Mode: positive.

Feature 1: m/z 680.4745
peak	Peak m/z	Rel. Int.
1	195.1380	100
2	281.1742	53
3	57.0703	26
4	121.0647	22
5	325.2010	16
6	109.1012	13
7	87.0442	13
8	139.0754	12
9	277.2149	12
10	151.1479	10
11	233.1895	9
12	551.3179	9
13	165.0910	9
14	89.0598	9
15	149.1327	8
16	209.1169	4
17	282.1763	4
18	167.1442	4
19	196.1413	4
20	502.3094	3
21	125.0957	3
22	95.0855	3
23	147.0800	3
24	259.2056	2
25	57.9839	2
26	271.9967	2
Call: By mass alone: 151.1479 C11H19+, 149.1327 C11H17+, 121.0647 C8H9O+, 109.1012 C8H13+, 89.0598 C4H9O2+, 87.0442 C4H7O2+, 57.0703 C4H9+. Candidate ion formulas, none certain: C38H66NO9+ (85% of fragment height). Retention time: 8.3 min.

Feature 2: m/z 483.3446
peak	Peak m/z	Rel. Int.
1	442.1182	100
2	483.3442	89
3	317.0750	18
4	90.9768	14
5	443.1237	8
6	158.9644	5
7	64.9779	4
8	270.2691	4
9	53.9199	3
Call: Best ion formula, uncertain: C29H48NaO4+. This ion alone may not settle the call. Much of the strong signal is not assigned to this ion. Retention time: 8.2 min.

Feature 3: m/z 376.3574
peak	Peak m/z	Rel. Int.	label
1	376.3574	100	C25H46NO+ precursor
2	86.0965	16	C5H12N+
3	90.9766	9
4	112.0758	9	C6H10NO+
5	69.0700	5	C5H9+
6	57.0704	5	C4H9+
7	156.1384	4	C9H18NO+
8	158.9639	3
9	95.0854	1	C7H11+
10	84.0809	1	C5H10N+
11	81.0701	1	C6H9+
12	109.1012	1	C8H13+
13	226.9515	1
14	67.0545	1	C5H7+
15	374.4192	1
16	83.0854	1	C6H11+
17	361.6639	1
18	68.9546	1
19	274.2083	1
20	89.1006	1
21	63.0619	1
Call: A weak lead: FA 20:2 amide of piperidine, C25H45NO, [M+H]+. Retention time: 9.3 min.

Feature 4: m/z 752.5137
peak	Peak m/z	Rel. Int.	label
1	89.0597	100	C4H9O2+ (piece *CCOCCO)
2	133.0859	59	C6H13O3+ (piece *CCOCCOCCO)
3	57.0704	45	C4H9+ (piece *C(C)(C)C)
4	277.2170	34	C18H29O2+ (piece *CCOCCOc1ccc(C(C)(C)CC(C)(C)C)cc1)
5	158.9640	33
6	226.9521	27
7	233.1907	26	C16H25O+ (piece *CCOc1ccc(C(C)(C)CC(C)(C)C)cc1)
8	87.0442	16	C4H7O2+
9	216.9235	15
10	90.9769	14
11	80.9482	12
12	177.1115	10	C8H17O4+ (piece *CCOCCOCCOCCO)
13	165.0908	9	C10H13O2+
14	218.9209	9
15	147.0801	9	C10H11O+
16	121.0642	8	C8H9O+
17	98.9872	8
18	59.0500	7	C3H7O+
19	103.9282	7
20	218.7657	7
21	132.1112	7
22	174.9416	6
Call: Likely CC(C)(C)CC(C)(C)c1ccc(OCCOCCOCCOCCOCCOCCOCCOCCOCCOCCOCCOCCO)cc1 (C38H70O13, [M+NH4]+). Class: Benzene and substituted derivatives. Retention time: 9.2 min.
Candidates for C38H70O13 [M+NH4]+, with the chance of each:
- CC(C)(C)CC(C)(C)c1ccc(OCCOCCOCCOCCOCCOCCOCCOCCOCCOCCOCCOCCO)cc1 (72%)
- CCCCCCCCc1ccc(OCCOCCOCCOCCOCCOCCOCCOCCOCCOCCOCCOCCO)cc1 (4%)
- something else (24%)

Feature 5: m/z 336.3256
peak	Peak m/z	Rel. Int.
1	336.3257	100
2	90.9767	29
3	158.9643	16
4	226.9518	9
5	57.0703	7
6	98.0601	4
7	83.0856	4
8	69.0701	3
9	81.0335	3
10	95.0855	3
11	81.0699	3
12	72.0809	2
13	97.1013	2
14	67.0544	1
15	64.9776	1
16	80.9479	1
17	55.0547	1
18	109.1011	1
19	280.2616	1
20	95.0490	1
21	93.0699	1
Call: By mass alone: 98.0601 C5H8NO+, 97.1013 C7H13+, 95.0855 C7H11+, 83.0856 C6H11+, 81.0699 C6H9+, 81.0335 C5H5O+, 72.0809 C4H10N+, 69.0701 C5H9+, 57.0703 C4H9+. Retention time: 8.7 min.

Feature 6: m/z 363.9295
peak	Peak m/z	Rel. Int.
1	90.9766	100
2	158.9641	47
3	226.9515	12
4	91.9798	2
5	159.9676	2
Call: Reads as inorganic or metal-containing ion. Retention time: 9.4 min.

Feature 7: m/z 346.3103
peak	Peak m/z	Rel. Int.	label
1	346.3107	100	C23H40NO+ precursor
2	112.0756	40	C6H10NO+
3	86.0965	30	C5H12N+
4	90.9767	21
5	69.0702	16	C5H9+
6	84.0808	8	C5H10N+
7	81.0698	5	C6H9+
8	95.0857	4	C7H11+
9	138.0913	2	C8H12NO+
10	55.0547	2	C4H7+
11	236.1997	2
12	67.0545	2
13	129.9875	1
14	158.9632	1
15	60.0561	1
16	121.1014	1
17	342.7380	1
18	109.1016	1
19	79.0540	1
20	222.1855	1
21	194.1534	1
22	140.1066	1
23	93.0698	1
24	261.2218	1
25	168.0718	1
26	96.8819	1
27	189.9386	1
Call: Likely formula C23H39NO ([M+H]+, ion C23H40NO+). Class: Piperidines. Retention time: 8.4 min.

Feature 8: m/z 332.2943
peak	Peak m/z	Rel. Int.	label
1	332.2946	100	C22H38NO+ precursor
2	98.0600	25	C5H8NO+
3	149.0598	18
4	72.0811	10	C4H10N+
5	128.9534	8
6	81.0702	3	C6H9+
7	81.0336	3	C5H5O+
8	80.9478	2
9	91.0542	2	C7H7+
10	55.0548	2	C4H7+
11	69.0703	2	C5H9+
12	126.0914	2	C7H12NO+
13	95.0856	2	C7H11+
14	249.0854	2
15	209.7973	2
16	64.0296	2
17	67.0550	2	C5H7+
18	50.9875	1
Call: A weak lead: FA 18:3 amide of pyrrolidine, C22H37NO, [M+H]+. Retention time: 8.4 min.

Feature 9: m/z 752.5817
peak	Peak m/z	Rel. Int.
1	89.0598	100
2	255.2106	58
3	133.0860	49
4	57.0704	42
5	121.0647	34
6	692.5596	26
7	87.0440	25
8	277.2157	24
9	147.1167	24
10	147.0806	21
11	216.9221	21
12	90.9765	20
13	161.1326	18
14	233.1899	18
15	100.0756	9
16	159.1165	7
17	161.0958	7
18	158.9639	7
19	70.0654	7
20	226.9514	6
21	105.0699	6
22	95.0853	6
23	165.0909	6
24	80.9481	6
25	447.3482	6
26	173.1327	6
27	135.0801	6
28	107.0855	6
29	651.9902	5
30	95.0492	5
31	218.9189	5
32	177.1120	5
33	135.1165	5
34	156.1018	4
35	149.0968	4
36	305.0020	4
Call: Neutral losses: C2H4O2 to 692.5596. By mass alone: 173.1327 C13H17+, 161.1326 C12H17+, 159.1165 C12H15+, 147.1167 C11H15+, 133.0860 C6H13O3+, 121.0647 C8H9O+, 107.0855 C8H11+, 105.0699 C8H9+, 100.0756 C5H10NO+, 95.0853 C7H11+, 95.0492 C6H7O+, 89.0598 C4H9O2+, 87.0440 C4H7O2+, 70.0654 C4H8N+, 57.0704 C4H9+. Possible markers: 133.0860 (polyethylene glycol unit), 89.0598 (polyethylene glycol unit). Retention time: 8.7 min.

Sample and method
Source: Homo sapiens
Instrument: Q Exactive
Preparation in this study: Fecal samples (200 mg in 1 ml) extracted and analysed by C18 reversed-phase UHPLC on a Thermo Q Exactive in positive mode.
Treatment: stored in buffer
Method: C18 RP UHPLC positive, Q Exactive
Material: stool
Data set: Neurogerm Core buffer-stored samples.
